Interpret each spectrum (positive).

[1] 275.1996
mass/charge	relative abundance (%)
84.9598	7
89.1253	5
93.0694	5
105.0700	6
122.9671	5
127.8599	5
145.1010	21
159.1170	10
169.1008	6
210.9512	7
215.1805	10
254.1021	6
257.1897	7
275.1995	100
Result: Tentative composition C18H27O2+. Retention time: 4.4 min.

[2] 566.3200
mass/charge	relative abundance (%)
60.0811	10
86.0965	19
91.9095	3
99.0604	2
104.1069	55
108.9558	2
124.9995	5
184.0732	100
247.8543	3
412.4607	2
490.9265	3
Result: Tentative composition C30H49NO7P+. Retention time: 5.0 min.
Peaks: m/z 60.0811 C3H10N+; m/z 86.0965 C5H12N+; m/z 104.1069 C5H14NO+; m/z 124.9995 C2H6O4P+; m/z 184.0732 C5H15NO4P+

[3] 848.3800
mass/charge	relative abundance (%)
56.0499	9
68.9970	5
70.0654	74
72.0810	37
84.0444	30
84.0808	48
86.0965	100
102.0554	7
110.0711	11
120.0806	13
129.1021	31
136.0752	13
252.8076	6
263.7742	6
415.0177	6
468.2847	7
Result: Small ions: 136.0752 C8H10NO+, 129.1021 C6H13N2O+, 120.0806 C8H10N+, 110.0711 C5H8N3+, 102.0554 C4H8NO2+, 86.0965 C5H12N+, 84.0808 C5H10N+, 84.0444 C4H6NO+, 72.0810 C4H10N+, 70.0654 C4H8N+, 56.0499 C3H6N+. No formula scored well. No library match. Retention time: 5.2 min.

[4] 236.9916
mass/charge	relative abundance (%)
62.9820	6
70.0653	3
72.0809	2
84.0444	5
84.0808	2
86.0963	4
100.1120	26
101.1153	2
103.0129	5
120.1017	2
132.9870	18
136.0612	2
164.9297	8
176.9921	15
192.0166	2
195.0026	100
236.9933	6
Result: Small ions: 84.0444 C4H6NO+. No formula scored well. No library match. Retention time: 0.3 min.

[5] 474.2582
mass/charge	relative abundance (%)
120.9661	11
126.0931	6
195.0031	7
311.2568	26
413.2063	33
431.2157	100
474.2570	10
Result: A weak lead: LPE 16:1, C21H42NO7P, [M+Na]+. Retention time: 5.8 min.
Peaks: m/z 195.0031 C3H9NaO6P+; m/z 311.2568 C19H35O3+; m/z 413.2063 C19H35NaO6P+ (C2H7NO lost); m/z 431.2157 C19H37NaO7P+ (C2H5N lost); m/z 474.2570 precursor

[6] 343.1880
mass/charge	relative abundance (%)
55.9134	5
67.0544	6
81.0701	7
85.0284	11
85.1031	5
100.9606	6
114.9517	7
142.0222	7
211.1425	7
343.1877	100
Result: Tentative composition C19H28NaO4+. This ion alone may not settle the call. Retention time: 5.2 min.

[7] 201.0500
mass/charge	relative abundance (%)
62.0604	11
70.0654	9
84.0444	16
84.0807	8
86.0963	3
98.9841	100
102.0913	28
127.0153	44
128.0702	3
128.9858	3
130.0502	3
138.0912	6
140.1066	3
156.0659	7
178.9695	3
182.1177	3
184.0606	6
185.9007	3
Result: Small ions: 84.0444 C4H6NO+, 70.0654 C4H8N+, 62.0604 C2H8NO+. No formula scored well. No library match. Retention time: 0.3 min.

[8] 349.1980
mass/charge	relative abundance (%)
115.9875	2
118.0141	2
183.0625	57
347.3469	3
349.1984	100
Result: Tentative composition C18H30NaO5+. Retention time: 5.3 min.
Peaks: m/z 183.0625 C7H12NaO4+; m/z 349.1984 precursor

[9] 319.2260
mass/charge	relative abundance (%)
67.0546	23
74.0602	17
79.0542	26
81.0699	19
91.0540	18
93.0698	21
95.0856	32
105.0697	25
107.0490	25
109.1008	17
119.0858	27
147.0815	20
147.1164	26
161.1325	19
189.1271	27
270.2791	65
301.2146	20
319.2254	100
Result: The ion is C20H31O3+. Retention time: 5.7 min.
Peaks: m/z 67.0546 C5H7+; m/z 79.0542 C6H7+; m/z 81.0699 C6H9+; m/z 91.0540 C7H7+; m/z 93.0698 C7H9+; m/z 95.0856 C7H11+; m/z 105.0697 C8H9+; m/z 107.0490 C7H7O+; m/z 109.1008 C8H13+; m/z 119.0858 C9H11+; m/z 147.1164 C11H15+; m/z 161.1325 C12H17+; m/z 189.1271 C13H17O+; m/z 319.2254 precursor

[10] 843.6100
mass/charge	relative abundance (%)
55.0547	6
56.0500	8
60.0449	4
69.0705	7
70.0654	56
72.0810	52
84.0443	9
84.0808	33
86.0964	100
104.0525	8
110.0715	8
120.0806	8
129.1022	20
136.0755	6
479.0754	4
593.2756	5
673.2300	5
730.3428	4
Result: Small ions: 136.0755 C8H10NO+, 129.1022 C6H13N2O+, 120.0806 C8H10N+, 110.0715 C5H8N3+, 86.0964 C5H12N+, 84.0808 C5H10N+, 84.0443 C4H6NO+, 72.0810 C4H10N+, 70.0654 C4H8N+, 56.0500 C3H6N+, 55.0547 C4H7+. No formula scored well. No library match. Retention time: 5.6 min.

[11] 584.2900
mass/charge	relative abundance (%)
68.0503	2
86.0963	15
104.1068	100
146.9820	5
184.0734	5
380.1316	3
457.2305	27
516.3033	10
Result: Small ions: 104.1068 C5H14NO+, 86.0963 C5H12N+. No formula scored well. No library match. Retention time: 5.8 min.

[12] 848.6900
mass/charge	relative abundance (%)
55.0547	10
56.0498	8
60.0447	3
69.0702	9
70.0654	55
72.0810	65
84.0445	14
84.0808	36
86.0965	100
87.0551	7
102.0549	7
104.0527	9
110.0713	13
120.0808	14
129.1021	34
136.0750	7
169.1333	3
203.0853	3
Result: Small ions: 129.1021 C6H13N2O+, 120.0808 C8H10N+, 110.0713 C5H8N3+, 102.0549 C4H8NO2+, 87.0551 C3H7N2O+, 86.0965 C5H12N+, 84.0808 C5H10N+, 84.0445 C4H6NO+, 72.0810 C4H10N+, 70.0654 C4H8N+, 69.0702 C5H9+, 56.0498 C3H6N+, 55.0547 C4H7+. No formula scored well. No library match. Retention time: 5.4 min.

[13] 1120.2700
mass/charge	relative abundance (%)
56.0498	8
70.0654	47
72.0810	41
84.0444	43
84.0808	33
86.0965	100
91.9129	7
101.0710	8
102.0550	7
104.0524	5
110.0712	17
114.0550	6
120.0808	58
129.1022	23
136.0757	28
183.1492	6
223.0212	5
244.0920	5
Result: Small ions: 136.0757 C8H10NO+, 129.1022 C6H13N2O+, 120.0808 C8H10N+, 114.0550 C5H8NO2+, 110.0712 C5H8N3+, 102.0550 C4H8NO2+, 101.0710 C4H9N2O+, 86.0965 C5H12N+, 84.0808 C5H10N+, 84.0444 C4H6NO+, 72.0810 C4H10N+, 70.0654 C4H8N+, 56.0498 C3H6N+. No formula scored well. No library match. Retention time: 5.2 min.

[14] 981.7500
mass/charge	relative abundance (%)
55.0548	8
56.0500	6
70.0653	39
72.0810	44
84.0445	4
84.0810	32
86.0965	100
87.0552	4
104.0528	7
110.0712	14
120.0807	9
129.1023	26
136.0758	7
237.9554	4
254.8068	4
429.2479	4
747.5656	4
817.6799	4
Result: Small ions: 136.0758 C8H10NO+, 129.1023 C6H13N2O+, 120.0807 C8H10N+, 110.0712 C5H8N3+, 86.0965 C5H12N+, 84.0810 C5H10N+, 72.0810 C4H10N+, 70.0653 C4H8N+, 55.0548 C4H7+. No formula scored well. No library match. Retention time: 5.3 min.

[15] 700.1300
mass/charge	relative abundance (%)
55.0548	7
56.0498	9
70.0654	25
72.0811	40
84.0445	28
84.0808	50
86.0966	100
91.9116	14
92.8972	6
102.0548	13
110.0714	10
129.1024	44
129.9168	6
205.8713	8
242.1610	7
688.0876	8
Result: Small ions: 129.1024 C6H13N2O+, 110.0714 C5H8N3+, 102.0548 C4H8NO2+, 86.0966 C5H12N+, 84.0808 C5H10N+, 84.0445 C4H6NO+, 72.0811 C4H10N+, 70.0654 C4H8N+, 56.0498 C3H6N+, 55.0548 C4H7+. Candidate ion formulas, none certain: C23H30N3O22+ (score 0.10, explains 75%). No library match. Retention time: 5.5 min.

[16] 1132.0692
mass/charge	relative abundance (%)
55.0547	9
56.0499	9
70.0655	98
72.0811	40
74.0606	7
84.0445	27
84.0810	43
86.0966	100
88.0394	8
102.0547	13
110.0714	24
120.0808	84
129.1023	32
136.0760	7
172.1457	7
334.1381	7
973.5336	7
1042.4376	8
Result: Small ions: 136.0760 C8H10NO+, 129.1023 C6H13N2O+, 120.0808 C8H10N+, 110.0714 C5H8N3+, 102.0547 C4H8NO2+, 88.0394 C3H6NO2+, 86.0966 C5H12N+, 84.0810 C5H10N+, 84.0445 C4H6NO+, 74.0606 C3H8NO+, 72.0811 C4H10N+, 70.0655 C4H8N+, 56.0499 C3H6N+, 55.0547 C4H7+. No formula scored well. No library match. Retention time: 4.9 min.

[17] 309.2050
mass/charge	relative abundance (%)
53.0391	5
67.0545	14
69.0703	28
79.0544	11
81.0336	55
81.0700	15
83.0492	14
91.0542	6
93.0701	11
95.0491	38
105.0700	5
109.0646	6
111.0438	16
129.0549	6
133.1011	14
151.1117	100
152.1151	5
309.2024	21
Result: Tentative composition C18H29O4+. Retention time: 5.3 min.
Peaks: m/z 53.0391 C4H5+; m/z 67.0545 C5H7+; m/z 69.0703 C5H9+; m/z 79.0544 C6H7+; m/z 81.0336 C5H5O+; m/z 81.0700 C6H9+; m/z 83.0492 C5H7O+; m/z 91.0542 C7H7+; m/z 93.0701 C7H9+; m/z 95.0491 C6H7O+; m/z 105.0700 C8H9+; m/z 109.0646 C7H9O+; m/z 111.0438 C6H7O2+; m/z 129.0549 C6H9O3+; m/z 133.1011 C10H13+; m/z 151.1117 C10H15O+; m/z 309.2024 precursor

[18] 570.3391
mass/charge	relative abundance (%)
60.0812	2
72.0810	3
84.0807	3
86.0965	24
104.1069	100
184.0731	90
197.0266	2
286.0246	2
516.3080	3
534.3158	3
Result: A weak lead: LPC 18:1;O3, C26H52NO10P, [M+H]+. Retention time: 3.8 min.
Peaks: m/z 86.0965 C5H12N+; m/z 104.1069 C5H14NO+; m/z 184.0731 C5H15NO4P+

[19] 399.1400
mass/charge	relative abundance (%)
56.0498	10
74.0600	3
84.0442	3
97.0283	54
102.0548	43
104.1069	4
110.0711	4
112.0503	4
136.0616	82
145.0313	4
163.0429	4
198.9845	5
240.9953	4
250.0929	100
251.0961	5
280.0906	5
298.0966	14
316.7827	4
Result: Small ions: 136.0616 C5H6N5+, 102.0548 C4H8NO2+, 97.0283 C5H5O2+, 56.0498 C3H6N+. Candidate ion formulas, none certain: C18H19N6O5+ (score 0.13, explains 77%). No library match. Retention time: 0.3 min.

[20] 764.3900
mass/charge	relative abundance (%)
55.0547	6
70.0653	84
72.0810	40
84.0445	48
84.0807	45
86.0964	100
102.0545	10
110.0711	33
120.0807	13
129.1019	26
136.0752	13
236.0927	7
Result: Small ions: 136.0752 C8H10NO+, 129.1019 C6H13N2O+, 120.0807 C8H10N+, 110.0711 C5H8N3+, 102.0545 C4H8NO2+, 86.0964 C5H12N+, 84.0807 C5H10N+, 84.0445 C4H6NO+, 72.0810 C4H10N+, 70.0653 C4H8N+, 55.0547 C4H7+. No formula scored well. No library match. Retention time: 4.5 min.

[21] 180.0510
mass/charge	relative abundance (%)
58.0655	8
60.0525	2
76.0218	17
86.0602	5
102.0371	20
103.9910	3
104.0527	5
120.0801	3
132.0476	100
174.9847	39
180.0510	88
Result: Tentative composition C6H14NOS2+. Retention time: 2.9 min.
Peaks: m/z 58.0655 C3H8N+; m/z 76.0218 C2H6NS+; m/z 86.0602 C4H8NO+ (C2H6S2 lost); m/z 102.0371 C4H8NS+ (C2H6OS lost); m/z 104.0527 C4H10NS+ (C2H4OS lost); m/z 132.0476 C5H10NOS+ (CH4S lost); m/z 180.0510 precursor
Possible structures for C6H13NOS2 [M+H]+ (probability): N-ethyl-N-[methylsulfanyl(sulfinyl)methyl]ethanamine, CCN(CC)C(SC)=S=O: 0.19; none of these: 0.81

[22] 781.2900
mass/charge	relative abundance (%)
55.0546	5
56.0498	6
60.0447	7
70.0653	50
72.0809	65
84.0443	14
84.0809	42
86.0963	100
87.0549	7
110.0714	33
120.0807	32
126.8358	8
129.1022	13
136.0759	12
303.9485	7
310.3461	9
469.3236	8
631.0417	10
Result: Small ions: 136.0759 C8H10NO+, 129.1022 C6H13N2O+, 120.0807 C8H10N+, 110.0714 C5H8N3+, 87.0549 C3H7N2O+, 86.0963 C5H12N+, 84.0809 C5H10N+, 84.0443 C4H6NO+, 72.0809 C4H10N+, 70.0653 C4H8N+, 60.0447 C2H6NO+, 56.0498 C3H6N+, 55.0546 C4H7+. No formula scored well. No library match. Retention time: 4.7 min.

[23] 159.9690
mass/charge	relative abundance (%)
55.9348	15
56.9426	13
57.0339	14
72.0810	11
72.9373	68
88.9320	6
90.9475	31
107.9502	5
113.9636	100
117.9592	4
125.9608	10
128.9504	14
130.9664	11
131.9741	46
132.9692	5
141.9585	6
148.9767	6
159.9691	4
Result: Likely inorganic or metal-containing ion. Retention time: 0.8 min.

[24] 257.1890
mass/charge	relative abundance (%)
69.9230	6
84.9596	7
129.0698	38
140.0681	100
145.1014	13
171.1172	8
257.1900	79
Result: The ion is C18H25O+. A better scan would help confirm this. Retention time: 4.4 min.

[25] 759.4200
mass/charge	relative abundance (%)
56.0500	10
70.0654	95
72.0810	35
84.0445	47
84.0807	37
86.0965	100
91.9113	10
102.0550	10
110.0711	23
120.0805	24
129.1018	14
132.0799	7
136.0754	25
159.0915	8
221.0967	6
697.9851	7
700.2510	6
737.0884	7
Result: Small ions: 159.0915 C10H11N2+, 136.0754 C8H10NO+, 129.1018 C6H13N2O+, 120.0805 C8H10N+, 110.0711 C5H8N3+, 102.0550 C4H8NO2+, 86.0965 C5H12N+, 84.0807 C5H10N+, 84.0445 C4H6NO+, 72.0810 C4H10N+, 70.0654 C4H8N+, 56.0500 C3H6N+. No formula scored well. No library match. Retention time: 5.1 min.

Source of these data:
Species: Mus musculus
Acquired on: Q Exactive
Preparation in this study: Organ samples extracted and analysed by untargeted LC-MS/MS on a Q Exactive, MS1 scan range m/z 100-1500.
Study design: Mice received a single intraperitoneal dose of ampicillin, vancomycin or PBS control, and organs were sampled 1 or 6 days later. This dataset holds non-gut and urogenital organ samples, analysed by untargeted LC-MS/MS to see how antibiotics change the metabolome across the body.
Material: lung
Sex: female
Project: ABX 3D Mouse Plates 22-28
